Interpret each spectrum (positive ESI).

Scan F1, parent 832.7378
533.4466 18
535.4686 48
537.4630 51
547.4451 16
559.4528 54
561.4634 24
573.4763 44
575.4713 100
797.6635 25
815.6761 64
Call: Tentative composition C52H98NO6+. Much of the strong signal is not assigned to this ion. Retention 1622 s.

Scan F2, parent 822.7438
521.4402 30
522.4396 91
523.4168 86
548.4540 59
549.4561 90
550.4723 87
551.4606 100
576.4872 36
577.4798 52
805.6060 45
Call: Composition C51H98NO6+; not identified further. The selected precursor is its M+2 isotope peak. Retention 1624 s.

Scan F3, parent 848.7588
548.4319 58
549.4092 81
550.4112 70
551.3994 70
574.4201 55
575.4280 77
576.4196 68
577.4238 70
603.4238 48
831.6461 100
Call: Tentative composition C53H100NO6+. The selected precursor is its M+2 isotope peak. Retention 1625 s.

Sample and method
Organism: Homo sapiens
Acquired on: LTQ Velos ETD
Clinical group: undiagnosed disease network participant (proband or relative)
Method: LC-MS/MS lipidomics positive mode
Material: blood plasma
Study: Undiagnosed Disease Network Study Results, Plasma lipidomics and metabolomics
